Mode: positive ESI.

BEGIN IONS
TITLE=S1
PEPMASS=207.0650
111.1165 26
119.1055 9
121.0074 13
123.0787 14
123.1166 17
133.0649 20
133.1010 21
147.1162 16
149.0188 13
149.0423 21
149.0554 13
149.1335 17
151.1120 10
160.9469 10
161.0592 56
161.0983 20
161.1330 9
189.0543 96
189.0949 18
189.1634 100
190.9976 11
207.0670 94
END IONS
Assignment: Tentative composition C11H11O4+. Retention 677 s.

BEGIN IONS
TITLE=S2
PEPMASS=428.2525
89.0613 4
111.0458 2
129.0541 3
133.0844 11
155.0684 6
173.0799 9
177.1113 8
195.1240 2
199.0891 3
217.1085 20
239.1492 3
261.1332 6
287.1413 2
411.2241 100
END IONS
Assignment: Ion C18H38NO10+, likely [M+NH4]+ of C18H34O10; structure open. Retention 679 s.
Peaks: 411.2241 C18H35O10+ (NH3 lost) | 217.1085 C10H17O5+ | 89.0613 C4H9O2+
Ranked candidates for C18H34O10 [M+NH4]+: OCCOCCOCCOCCOCCOC1COC2C(OCCO)COC12 (in silico), p=7% | OCCOCCOCCOCCOCCOCCOC1COC2C(O)COC12 (in silico), p=5% | not listed, p=88%

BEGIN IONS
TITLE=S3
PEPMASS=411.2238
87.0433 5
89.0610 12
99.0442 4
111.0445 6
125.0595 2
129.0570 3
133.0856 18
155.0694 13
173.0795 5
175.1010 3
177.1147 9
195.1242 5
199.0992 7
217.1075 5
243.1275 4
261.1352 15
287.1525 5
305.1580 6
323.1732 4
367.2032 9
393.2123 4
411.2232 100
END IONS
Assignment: Tentative composition C18H35O10+. Another ion of the same compound would help confirm this. Retention 682 s.
Peaks: 411.2232 C18H35O10+ precursor | 393.2123 C18H33O9+ (H2O lost) | 323.1732 C14H27O8+ (C4H8O2 lost) | 261.1352 C12H21O6+ | 217.1075 C10H17O5+ | 199.0992 C10H15O4+ | 195.1242 C8H19O5+ | 133.0856 C6H13O3+ | 125.0595 C7H9O2+ | 111.0445 C6H7O2+ | 99.0442 C5H7O2+ | 89.0610 C4H9O2+ | 87.0433 C4H7O2+

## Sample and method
Acquired on: TripleTOF 5600
Study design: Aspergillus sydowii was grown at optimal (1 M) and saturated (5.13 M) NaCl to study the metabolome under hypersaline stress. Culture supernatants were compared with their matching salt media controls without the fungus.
Run type: blank
Method: TripleTOF 5600+ positive, Phenyl-Hexyl nanoLC
Data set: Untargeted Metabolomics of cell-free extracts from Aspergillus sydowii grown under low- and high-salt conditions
